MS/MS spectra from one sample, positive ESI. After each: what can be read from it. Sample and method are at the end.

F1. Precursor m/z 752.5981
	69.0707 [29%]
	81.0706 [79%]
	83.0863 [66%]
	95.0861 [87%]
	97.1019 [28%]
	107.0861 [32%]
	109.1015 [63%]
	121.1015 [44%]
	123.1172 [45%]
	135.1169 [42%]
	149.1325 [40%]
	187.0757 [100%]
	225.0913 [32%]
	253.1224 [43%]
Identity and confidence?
Likely formula C51H74O3 ([M+NH4]+, ion C51H78NO3+). Elutes at 28.6 min.

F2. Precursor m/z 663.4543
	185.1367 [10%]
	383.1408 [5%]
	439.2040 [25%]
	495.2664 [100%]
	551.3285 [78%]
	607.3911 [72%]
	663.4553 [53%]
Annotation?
Likely Tris(2,4-di-tert-butylphenyl)phosphate, CC(C)(C)c1ccc(OP(=O)(Oc2ccc(C(C)(C)C)cc2C(C)(C)C)Oc2ccc(C(C)(C)C)cc2C(C)(C)C)c(C(C)(C)C)c1 (C42H63O4P, [M+H]+). Elutes at 28.6 min.

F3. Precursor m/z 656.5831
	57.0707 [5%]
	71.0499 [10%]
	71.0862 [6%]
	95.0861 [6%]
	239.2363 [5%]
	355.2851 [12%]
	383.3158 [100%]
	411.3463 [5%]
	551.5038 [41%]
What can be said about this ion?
Composition C39H78NO6+; not identified further. Elutes at 28.6 min.

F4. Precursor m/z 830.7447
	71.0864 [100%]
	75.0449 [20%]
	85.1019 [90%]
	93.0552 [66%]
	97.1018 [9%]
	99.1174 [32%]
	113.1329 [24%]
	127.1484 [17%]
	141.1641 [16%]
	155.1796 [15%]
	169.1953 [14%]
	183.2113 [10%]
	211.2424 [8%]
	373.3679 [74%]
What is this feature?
Low-mass fragments fit 113.1329 C8H17+, 99.1174 C7H15+, 93.0552 C3H9O3+, 85.1019 C6H13+, 71.0864 C5H11+. Elutes at 28.6 min.

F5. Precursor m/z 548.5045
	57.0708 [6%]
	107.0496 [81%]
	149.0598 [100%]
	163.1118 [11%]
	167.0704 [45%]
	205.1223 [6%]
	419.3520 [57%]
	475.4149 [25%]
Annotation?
[M+NH4]+ of C35H62O3; probably Irganox 1076, CCCCCCCCCCCCCCCCCCOC(=O)CCc1cc(C(C)(C)C)c(O)c(C(C)(C)C)c1 or a near isomer. Class: Fatty Acyls. Elutes at 28.6 min.
Chance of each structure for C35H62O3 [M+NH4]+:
Irganox 1076, CCCCCCCCCCCCCCCCCCOC(=O)CCc1cc(C(C)(C)C)c(O)c(C(C)(C)C)c1, p=0.73
octadecyl 3-(2,3-ditert-butyl-4-hydroxyphenyl)propanoate, CCCCCCCCCCCCCCCCCCOC(=O)CCc1ccc(O)c(C(C)(C)C)c1C(C)(C)C, p=0.05
something else, p=0.22

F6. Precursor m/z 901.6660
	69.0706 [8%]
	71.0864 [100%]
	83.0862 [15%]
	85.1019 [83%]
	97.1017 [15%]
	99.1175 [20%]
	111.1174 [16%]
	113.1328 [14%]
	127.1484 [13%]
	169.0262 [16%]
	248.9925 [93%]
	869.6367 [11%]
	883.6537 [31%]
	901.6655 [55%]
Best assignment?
[M+H]+ of C47H98O11P2; a weak lead is PGP-Me, COP(=O)(O)OCC(O)COP(=O)(O)OCC(COCCC(C)CCCC(C)CCCC(C)CCCC(C)C)OCCC(C)CCCC(C)CCCC(C)CCCC(C)C or something close to it. Elutes at 28.6 min.
Chance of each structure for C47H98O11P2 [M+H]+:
PGP-Me, COP(=O)(O)OCC(O)COP(=O)(O)OCC(COCCC(C)CCCC(C)CCCC(C)CCCC(C)C)OCCC(C)CCCC(C)CCCC(C)CCCC(C)C, p=0.54
something else, p=0.46

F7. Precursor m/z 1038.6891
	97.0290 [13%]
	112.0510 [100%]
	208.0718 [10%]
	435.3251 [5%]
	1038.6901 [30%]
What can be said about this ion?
[M+H]+ of C52H101N3O13P2; a weak lead is CDP-2,3-bis-O-(phytanyl)-glycerol, CC(C)CCCC(C)CCCC(C)CCCC(C)CCOCC(COP(=O)(O)OP(=O)(O)OCC1OC(n2ccc(N)nc2=O)C(O)C1O)OCCC(C)CCCC(C)CCCC(C)CCCC(C)C or something close to it. Elutes at 28.6 min.
Chance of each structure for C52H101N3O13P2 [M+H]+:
CDP-2,3-bis-O-(phytanyl)-glycerol, CC(C)CCCC(C)CCCC(C)CCCC(C)CCOCC(COP(=O)(O)OP(=O)(O)OCC1OC(n2ccc(N)nc2=O)C(O)C1O)OCCC(C)CCCC(C)CCCC(C)CCCC(C)C, p=0.35
something else, p=0.65

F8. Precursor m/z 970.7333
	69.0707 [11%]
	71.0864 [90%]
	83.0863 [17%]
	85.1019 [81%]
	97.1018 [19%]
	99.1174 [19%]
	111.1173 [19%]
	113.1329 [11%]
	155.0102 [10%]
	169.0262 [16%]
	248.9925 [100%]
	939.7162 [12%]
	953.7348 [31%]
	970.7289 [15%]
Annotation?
Low-mass fragments fit 111.1173 C8H15+, 99.1174 C7H15+, 97.1018 C7H13+, 85.1019 C6H13+, 83.0863 C6H11+. Elutes at 28.6 min.

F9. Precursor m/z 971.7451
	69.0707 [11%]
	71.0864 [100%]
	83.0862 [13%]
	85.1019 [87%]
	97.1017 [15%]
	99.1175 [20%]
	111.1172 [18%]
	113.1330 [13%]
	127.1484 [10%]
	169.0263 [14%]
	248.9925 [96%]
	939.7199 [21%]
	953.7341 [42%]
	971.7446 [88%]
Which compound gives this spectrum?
Low-mass fragments fit 111.1172 C8H15+, 99.1175 C7H15+, 97.1017 C7H13+, 85.1019 C6H13+, 83.0862 C6H11+. Elutes at 28.7 min.

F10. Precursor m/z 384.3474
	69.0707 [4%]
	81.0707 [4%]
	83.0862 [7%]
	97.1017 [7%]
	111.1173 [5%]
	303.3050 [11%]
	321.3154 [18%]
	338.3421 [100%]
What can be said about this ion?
Precursor loses CH2O2 to 338.3421. Composition C23H46NO3+; not identified further. Elutes at 28.7 min.

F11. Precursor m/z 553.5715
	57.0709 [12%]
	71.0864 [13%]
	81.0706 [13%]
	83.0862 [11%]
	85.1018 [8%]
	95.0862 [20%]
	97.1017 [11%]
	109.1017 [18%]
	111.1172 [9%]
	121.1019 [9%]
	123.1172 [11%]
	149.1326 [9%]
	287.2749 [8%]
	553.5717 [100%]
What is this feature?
Ion formula probably C40H73+. This scan alone may not settle the call. Elutes at 28.7 min.

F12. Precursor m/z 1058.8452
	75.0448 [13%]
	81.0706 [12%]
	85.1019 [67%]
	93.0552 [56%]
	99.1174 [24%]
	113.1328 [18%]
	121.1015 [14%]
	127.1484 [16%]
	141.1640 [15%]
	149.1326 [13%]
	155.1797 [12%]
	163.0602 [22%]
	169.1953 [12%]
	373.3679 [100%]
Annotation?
Ion formula probably C60H116NO13+. Elutes at 28.7 min.

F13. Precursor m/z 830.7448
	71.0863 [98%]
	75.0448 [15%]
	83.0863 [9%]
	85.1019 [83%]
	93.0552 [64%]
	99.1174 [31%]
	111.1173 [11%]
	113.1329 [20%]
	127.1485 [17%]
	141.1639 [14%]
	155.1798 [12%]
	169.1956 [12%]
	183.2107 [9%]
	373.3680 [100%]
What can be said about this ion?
Low-mass fragments fit 113.1329 C8H17+, 99.1174 C7H15+, 93.0552 C3H9O3+, 85.1019 C6H13+, 71.0863 C5H11+. Elutes at 28.7 min.

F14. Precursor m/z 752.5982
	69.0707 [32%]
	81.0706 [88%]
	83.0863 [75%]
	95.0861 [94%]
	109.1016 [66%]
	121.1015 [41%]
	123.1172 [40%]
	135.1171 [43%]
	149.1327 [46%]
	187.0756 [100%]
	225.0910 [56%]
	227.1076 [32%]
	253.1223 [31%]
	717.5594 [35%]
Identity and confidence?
Likely formula C51H74O3 ([M+NH4]+, ion C51H78NO3+). Elutes at 28.7 min.

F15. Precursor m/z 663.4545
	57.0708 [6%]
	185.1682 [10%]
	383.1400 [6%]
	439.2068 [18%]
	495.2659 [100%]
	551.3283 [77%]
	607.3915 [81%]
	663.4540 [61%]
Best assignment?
Likely Tris(2,4-di-tert-butylphenyl)phosphate, CC(C)(C)c1ccc(OP(=O)(Oc2ccc(C(C)(C)C)cc2C(C)(C)C)Oc2ccc(C(C)(C)C)cc2C(C)(C)C)c(C(C)(C)C)c1 (C42H63O4P, [M+H]+). Elutes at 28.7 min.

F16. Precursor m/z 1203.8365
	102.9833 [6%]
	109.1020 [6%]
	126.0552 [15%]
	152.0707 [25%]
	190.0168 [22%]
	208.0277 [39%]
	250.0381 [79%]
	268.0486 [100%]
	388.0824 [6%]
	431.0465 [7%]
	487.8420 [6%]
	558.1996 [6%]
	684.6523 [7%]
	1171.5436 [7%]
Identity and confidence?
Low-mass fragments fit 126.0552 C6H8NO2+, 109.1020 C8H13+. Elutes at 28.7 min.

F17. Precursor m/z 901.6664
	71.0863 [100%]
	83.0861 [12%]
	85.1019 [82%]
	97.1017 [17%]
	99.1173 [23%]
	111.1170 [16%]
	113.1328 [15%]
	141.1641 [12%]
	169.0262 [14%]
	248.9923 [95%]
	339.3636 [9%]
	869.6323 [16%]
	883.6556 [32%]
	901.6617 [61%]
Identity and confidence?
Low-mass fragments fit 111.1170 C8H15+, 99.1173 C7H15+, 97.1017 C7H13+, 85.1019 C6H13+, 71.0863 C5H11+. Elutes at 28.7 min.

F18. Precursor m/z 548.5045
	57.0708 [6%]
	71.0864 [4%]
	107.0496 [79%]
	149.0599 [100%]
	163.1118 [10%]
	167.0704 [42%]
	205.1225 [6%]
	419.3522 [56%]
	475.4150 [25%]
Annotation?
[M+NH4]+ of C35H62O3; probably Irganox 1076, CCCCCCCCCCCCCCCCCCOC(=O)CCc1cc(C(C)(C)C)c(O)c(C(C)(C)C)c1 or a near isomer. Class: Fatty Acyls. Elutes at 28.7 min.
Chance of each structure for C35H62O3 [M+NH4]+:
Irganox 1076, CCCCCCCCCCCCCCCCCCOC(=O)CCc1cc(C(C)(C)C)c(O)c(C(C)(C)C)c1, p=0.73
octadecyl 3-(2,3-ditert-butyl-4-hydroxyphenyl)propanoate, CCCCCCCCCCCCCCCCCCOC(=O)CCc1ccc(O)c(C(C)(C)C)c1C(C)(C)C, p=0.05
something else, p=0.22

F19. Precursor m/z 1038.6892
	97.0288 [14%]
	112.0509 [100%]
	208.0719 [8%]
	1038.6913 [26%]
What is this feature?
[M+H]+ of C52H101N3O13P2; a weak lead is CDP-2,3-bis-O-(phytanyl)-glycerol, CC(C)CCCC(C)CCCC(C)CCCC(C)CCOCC(COP(=O)(O)OP(=O)(O)OCC1OC(n2ccc(N)nc2=O)C(O)C1O)OCCC(C)CCCC(C)CCCC(C)CCCC(C)C or something close to it. Elutes at 28.7 min.
Chance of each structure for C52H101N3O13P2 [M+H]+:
CDP-2,3-bis-O-(phytanyl)-glycerol, CC(C)CCCC(C)CCCC(C)CCCC(C)CCOCC(COP(=O)(O)OP(=O)(O)OCC1OC(n2ccc(N)nc2=O)C(O)C1O)OCCC(C)CCCC(C)CCCC(C)CCCC(C)C, p=0.36
something else, p=0.64

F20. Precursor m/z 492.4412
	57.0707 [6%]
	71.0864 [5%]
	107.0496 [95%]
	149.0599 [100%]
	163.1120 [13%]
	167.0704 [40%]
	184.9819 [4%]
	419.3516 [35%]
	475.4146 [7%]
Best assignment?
[M+NH4]+ of C31H54O3; a weak lead is octadecyl 3-(3-tert-butyl-4-hydroxyphenyl)propanoate, CCCCCCCCCCCCCCCCCCOC(=O)CCc1ccc(O)c(C(C)(C)C)c1 or something close to it. Class: Fatty Acyls. Elutes at 28.7 min.
Chance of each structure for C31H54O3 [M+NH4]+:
octadecyl 3-(3-tert-butyl-4-hydroxyphenyl)propanoate, CCCCCCCCCCCCCCCCCCOC(=O)CCc1ccc(O)c(C(C)(C)C)c1, p=0.41
tetradecyl 3-(3,5-ditert-butyl-4-hydroxyphenyl)propanoate, CCCCCCCCCCCCCCOC(=O)CCc1cc(C(C)(C)C)c(O)c(C(C)(C)C)c1, p=0.04
something else, p=0.55

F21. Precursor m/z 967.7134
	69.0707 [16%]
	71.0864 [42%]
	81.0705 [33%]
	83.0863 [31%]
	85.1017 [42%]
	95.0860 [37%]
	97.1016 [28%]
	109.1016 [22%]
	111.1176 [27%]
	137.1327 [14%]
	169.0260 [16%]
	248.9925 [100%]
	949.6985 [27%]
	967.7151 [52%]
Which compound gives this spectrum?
Low-mass fragments fit 97.1016 C7H13+, 95.0860 C7H11+, 85.1017 C6H13+, 83.0863 C6H11+, 81.0705 C6H9+. Elutes at 28.7 min.

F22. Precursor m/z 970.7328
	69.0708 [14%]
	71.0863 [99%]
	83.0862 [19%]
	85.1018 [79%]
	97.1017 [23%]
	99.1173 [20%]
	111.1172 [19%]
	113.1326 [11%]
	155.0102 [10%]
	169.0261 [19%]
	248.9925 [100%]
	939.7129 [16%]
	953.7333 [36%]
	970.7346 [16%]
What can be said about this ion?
Low-mass fragments fit 111.1172 C8H15+, 99.1173 C7H15+, 97.1017 C7H13+, 85.1018 C6H13+, 71.0863 C5H11+. Elutes at 28.8 min.

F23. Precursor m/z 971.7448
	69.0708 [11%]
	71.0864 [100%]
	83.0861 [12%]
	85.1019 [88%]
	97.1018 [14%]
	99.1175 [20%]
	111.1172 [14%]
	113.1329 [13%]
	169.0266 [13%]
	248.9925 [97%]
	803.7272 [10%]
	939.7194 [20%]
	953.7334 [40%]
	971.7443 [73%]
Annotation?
Low-mass fragments fit 113.1329 C8H17+, 111.1172 C8H15+, 99.1175 C7H15+, 97.1018 C7H13+, 85.1019 C6H13+. Elutes at 28.8 min.

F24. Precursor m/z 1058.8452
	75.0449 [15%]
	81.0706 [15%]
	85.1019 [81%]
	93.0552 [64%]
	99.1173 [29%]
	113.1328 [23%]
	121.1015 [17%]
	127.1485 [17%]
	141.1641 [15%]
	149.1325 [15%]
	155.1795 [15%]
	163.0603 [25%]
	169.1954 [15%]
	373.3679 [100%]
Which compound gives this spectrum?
Ion formula probably C60H116NO13+. Elutes at 28.8 min.

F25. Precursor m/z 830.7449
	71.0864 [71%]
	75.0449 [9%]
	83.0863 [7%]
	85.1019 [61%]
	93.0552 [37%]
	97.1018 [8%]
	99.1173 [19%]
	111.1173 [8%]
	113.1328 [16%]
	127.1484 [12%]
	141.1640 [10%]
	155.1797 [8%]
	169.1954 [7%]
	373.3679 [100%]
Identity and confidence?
Low-mass fragments fit 113.1328 C8H17+, 99.1173 C7H15+, 93.0552 C3H9O3+, 85.1019 C6H13+, 71.0864 C5H11+. Elutes at 28.8 min.

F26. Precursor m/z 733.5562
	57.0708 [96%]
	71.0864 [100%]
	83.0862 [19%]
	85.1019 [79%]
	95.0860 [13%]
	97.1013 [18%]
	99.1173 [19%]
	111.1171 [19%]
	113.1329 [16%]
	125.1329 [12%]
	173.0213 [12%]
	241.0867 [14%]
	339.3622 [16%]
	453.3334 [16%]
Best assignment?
Low-mass fragments fit 111.1171 C8H15+, 99.1173 C7H15+, 97.1013 C7H13+, 85.1019 C6H13+, 83.0862 C6H11+. Elutes at 28.8 min.

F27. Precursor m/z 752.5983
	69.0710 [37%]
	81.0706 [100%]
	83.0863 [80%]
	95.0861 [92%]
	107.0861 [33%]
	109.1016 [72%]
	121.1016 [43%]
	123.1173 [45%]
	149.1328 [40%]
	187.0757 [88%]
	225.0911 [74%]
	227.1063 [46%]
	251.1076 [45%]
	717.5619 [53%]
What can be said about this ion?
Likely formula C51H74O3 ([M+NH4]+, ion C51H78NO3+). Elutes at 28.8 min.

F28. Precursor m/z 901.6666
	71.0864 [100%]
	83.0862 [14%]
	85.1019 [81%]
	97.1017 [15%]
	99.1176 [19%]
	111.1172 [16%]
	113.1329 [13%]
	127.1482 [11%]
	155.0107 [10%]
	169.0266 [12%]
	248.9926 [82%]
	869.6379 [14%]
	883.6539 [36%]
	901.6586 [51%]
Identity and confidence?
Low-mass fragments fit 111.1172 C8H15+, 99.1176 C7H15+, 97.1017 C7H13+, 85.1019 C6H13+, 83.0862 C6H11+. Elutes at 28.8 min.

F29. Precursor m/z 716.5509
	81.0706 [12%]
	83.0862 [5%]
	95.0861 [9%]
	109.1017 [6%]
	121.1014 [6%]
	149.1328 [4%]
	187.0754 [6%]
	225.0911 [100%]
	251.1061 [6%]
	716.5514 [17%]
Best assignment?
Low-mass fragments fit 121.1014 C9H13+, 109.1017 C8H13+, 95.0861 C7H11+, 81.0706 C6H9+. Elutes at 28.9 min.

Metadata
Organism: Halapricum desulfurican
Acquired on: Q Exactive
Run details: material: archaeal cells, intact polar lipids; strain: HSR12-1
Title: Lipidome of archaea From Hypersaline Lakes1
